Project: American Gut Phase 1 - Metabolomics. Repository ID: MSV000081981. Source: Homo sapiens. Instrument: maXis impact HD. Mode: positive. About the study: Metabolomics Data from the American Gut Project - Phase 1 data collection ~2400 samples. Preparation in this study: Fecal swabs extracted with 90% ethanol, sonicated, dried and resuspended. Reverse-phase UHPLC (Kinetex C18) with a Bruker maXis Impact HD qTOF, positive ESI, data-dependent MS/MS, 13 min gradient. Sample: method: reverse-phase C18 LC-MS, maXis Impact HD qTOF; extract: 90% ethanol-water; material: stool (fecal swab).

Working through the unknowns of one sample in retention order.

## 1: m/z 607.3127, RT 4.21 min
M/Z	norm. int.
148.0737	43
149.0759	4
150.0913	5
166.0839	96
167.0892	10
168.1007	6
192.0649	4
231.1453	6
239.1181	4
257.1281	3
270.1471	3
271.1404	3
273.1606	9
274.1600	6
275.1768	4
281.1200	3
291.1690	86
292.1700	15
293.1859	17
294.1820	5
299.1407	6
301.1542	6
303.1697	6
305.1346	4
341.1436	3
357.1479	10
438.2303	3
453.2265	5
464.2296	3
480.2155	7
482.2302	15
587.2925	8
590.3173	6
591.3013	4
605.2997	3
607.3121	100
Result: Best ion formula, uncertain: C33H43N4O7+. Class: Tetrapyrroles and derivatives. Estimated probability 0.88.
Fragment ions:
607.3121 C33H43N4O7+ (precursor)
482.2302 C31H32NO4+
480.2155 C31H30NO4+
357.1479 C24H21O3+
305.1346 C17H21O5+
299.1407 C22H19O+
294.1820 C20H24NO+
291.1690 C16H23N2O3+
275.1768 C21H23+
273.1606 C21H21+
168.1007 C9H14NO2+
166.0839 C9H12NO2+
148.0737 C9H10NO+

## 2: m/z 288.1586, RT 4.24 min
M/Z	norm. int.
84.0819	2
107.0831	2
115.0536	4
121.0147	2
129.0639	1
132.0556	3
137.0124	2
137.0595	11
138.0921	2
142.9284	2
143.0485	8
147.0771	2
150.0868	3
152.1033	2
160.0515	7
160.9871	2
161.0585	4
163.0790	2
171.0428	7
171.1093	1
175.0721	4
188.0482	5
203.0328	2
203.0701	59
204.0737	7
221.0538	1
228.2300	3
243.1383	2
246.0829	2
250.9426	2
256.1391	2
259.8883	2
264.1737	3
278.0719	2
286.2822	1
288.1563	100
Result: The ion is C17H22NO3+.

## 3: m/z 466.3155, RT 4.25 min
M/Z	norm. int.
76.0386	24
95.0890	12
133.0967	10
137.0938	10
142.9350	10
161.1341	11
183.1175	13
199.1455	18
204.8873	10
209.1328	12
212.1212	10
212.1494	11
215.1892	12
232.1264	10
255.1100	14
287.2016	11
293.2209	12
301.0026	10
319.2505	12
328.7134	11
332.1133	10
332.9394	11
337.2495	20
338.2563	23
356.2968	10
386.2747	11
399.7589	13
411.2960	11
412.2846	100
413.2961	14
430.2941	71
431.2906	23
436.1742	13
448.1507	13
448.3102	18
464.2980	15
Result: The ion is C26H44NO6+.

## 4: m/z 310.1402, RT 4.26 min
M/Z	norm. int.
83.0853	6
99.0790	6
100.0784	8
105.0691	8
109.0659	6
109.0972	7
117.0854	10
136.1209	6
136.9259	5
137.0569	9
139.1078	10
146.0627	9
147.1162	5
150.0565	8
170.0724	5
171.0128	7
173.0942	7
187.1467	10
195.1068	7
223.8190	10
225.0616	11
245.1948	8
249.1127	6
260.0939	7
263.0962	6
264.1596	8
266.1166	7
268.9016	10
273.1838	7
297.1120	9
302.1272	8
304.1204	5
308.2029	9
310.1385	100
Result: The ion is C17H21NNaO3+. Another ion of the same compound would help confirm this.

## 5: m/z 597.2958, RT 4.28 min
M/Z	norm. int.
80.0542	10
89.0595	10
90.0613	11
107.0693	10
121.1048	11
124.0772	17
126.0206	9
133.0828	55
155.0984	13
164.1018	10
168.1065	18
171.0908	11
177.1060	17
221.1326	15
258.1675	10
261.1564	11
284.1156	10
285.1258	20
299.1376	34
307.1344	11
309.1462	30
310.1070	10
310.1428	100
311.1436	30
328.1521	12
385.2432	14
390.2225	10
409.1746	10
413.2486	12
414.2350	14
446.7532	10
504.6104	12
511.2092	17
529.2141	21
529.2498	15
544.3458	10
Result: [2M+Na]+ of C17H21NO3; best candidate, uncertain: Feruperin, COc1cc(C=CC=CC(=O)N2CCCCC2)ccc1O. Another ion of the same compound would help confirm this. Estimated probability 0.55.
Fragment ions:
414.2350 C26H33NNaO2+
413.2486 C23H36NNaO4+•
328.1521 C19H22NO4+
310.1428 C19H20NO3+
309.1462 C20H21O3+
285.1258 C21H17O+
258.1675 C13H24NO4+
171.0908 C11H11N2+
107.0693 C4H11O3+

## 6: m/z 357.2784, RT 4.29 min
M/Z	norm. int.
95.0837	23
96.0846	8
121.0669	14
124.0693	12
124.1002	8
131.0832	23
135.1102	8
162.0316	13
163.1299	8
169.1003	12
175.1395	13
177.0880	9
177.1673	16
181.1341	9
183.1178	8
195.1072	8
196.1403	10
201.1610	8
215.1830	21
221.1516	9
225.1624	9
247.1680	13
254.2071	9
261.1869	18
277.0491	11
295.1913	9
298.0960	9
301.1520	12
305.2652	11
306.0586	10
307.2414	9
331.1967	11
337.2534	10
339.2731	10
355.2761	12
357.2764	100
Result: Best ion formula, uncertain: C24H37O2+.

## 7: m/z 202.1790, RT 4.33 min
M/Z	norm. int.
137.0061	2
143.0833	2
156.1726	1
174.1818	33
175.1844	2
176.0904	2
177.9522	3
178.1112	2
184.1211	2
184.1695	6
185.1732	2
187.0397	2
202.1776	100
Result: The ion is C11H24NO2+. This scan alone may not settle the call.

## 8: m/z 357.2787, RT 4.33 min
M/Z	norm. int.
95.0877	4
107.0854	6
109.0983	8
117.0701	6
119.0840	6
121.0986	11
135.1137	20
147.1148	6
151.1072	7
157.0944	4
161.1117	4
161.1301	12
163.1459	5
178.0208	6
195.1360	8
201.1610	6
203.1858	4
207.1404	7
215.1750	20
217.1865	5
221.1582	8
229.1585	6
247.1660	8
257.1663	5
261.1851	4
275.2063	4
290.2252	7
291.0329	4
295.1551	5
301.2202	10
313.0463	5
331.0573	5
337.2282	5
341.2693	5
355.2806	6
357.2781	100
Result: The ion is C24H37O2+.

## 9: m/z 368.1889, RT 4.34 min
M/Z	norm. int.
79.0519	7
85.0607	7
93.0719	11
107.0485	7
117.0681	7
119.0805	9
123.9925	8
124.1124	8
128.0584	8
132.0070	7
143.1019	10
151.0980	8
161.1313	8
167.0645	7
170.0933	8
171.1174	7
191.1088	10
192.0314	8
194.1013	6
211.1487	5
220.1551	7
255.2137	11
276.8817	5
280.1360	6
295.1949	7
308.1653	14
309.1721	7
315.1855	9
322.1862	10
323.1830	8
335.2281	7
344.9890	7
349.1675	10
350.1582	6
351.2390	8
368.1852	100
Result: Best ion formula, uncertain: C19H30NO4S+. This scan alone may not settle the call.

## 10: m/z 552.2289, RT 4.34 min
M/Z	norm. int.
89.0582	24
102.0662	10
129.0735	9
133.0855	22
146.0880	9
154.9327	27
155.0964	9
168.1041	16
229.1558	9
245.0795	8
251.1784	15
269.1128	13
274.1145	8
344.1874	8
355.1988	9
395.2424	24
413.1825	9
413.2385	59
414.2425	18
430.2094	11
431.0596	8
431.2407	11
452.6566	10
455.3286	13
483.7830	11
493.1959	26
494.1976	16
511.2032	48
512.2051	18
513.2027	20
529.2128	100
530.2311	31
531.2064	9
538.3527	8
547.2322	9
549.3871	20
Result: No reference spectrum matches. Formula: undetermined. By mass alone: 133.0855 C6H13O3+, 89.0582 C4H9O2+.

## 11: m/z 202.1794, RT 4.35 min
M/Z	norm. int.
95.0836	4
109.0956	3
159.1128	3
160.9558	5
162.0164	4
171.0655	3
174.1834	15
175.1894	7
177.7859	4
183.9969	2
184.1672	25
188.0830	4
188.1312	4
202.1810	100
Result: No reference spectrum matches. Ranked ion formulas (unconfirmed): C11H24NO2+ (score 0.87, explains 36%). If right, neutral C11H23NO2, [M+H]+. Under C11H24NO2+: fragments: 184.1672 C11H22NO+, 174.1834 C10H24NO+, 95.0836 C7H11+. Losses from the precursor: H2O to 184.1672, CO to 174.1834.

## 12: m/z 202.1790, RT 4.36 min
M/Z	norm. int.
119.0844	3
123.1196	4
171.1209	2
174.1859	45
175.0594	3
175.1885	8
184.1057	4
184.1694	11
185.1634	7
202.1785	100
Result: The ion is C11H24NO2+. This scan alone may not settle the call.

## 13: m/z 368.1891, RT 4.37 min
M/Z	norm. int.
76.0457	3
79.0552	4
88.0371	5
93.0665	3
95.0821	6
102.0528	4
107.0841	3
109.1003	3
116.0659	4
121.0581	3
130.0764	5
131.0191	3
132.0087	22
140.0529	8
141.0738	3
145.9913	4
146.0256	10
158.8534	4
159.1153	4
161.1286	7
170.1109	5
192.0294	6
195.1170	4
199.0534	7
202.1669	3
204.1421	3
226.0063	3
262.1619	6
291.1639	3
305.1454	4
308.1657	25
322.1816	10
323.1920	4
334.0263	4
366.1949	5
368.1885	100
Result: The ion is C19H30NO4S+. This scan alone may not settle the call.

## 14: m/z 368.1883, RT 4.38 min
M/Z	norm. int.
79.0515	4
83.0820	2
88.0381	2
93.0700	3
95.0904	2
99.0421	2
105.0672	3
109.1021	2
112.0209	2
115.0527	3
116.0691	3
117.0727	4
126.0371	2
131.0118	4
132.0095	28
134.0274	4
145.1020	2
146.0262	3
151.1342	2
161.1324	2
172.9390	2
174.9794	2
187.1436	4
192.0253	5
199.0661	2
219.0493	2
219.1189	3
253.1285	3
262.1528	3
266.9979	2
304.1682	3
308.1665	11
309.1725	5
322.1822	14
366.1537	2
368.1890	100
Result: C19H30NO4S+; most likely C19H29NO4S as [M+H]+. No structure assigned. Estimated probability 0.70.
Fragment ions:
368.1890 C19H30NO4S+ (precursor)
322.1822 C18H28NO2S+
309.1725 C17H27NO2S+•
308.1665 C17H26NO2S+
219.1189 C14H19S+
146.0262 C5H8NO2S+
145.1020 C8H17S+
132.0095 C4H6NO2S+
126.0371 C6H8NS+
117.0727 C6H13S+
116.0691 C5H10NO2+
115.0527 C9H7+
112.0209 C5H6NS+
99.0421 C5H7O2+
93.0700 C7H9+
88.0381 C3H6NO2+

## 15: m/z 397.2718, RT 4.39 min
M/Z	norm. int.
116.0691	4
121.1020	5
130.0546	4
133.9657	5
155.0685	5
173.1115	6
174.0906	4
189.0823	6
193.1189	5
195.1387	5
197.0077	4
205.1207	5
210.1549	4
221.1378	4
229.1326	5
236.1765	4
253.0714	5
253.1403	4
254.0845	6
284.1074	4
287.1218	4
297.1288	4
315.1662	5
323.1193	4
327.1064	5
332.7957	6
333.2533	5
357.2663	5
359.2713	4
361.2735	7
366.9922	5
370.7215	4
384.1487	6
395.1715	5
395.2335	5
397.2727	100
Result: Best ion formula, uncertain: C26H37O3+. This scan alone may not settle the call.

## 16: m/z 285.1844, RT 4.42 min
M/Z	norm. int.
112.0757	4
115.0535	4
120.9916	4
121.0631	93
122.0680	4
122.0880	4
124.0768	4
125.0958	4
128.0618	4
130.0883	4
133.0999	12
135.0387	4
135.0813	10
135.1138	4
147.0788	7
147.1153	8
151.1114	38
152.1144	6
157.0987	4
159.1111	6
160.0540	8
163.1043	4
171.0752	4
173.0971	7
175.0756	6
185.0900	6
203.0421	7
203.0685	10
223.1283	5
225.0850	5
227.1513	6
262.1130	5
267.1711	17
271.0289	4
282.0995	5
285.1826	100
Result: [M+H]+ of C19H24O2; best candidate, uncertain: Androsta-1,4-Dien-3,17-Dione, CC12C=CC(=O)C=C1CCC1C2CCC2(C)C(=O)CCC12. This scan alone may not settle the call. Estimated probability 0.54.
Fragment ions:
285.1826 C19H25O2+ (precursor)
267.1711 C19H23O+
157.0987 C12H13+
151.1114 C10H15O+
147.1153 C11H15+
147.0788 C10H11O+
133.0999 C10H13+
125.0958 C8H13O+
121.0631 C8H9O+
115.0535 C9H7+
Possible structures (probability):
0.54 Androsta-1,4-Dien-3,17-Dione, CC12C=CC(=O)C=C1CCC1C2CCC2(C)C(=O)CCC12 as [M+H]+
0.08 CC12C=CC(=O)C=C1CCC1C2CCC2(C)C(O)CCC12O as [M+H-H2O]+
0.05 CC12CCC3C(CCC4=CC(=O)C=CC43C)C1CC(=O)C2 as [M+H]+
0.33 something else
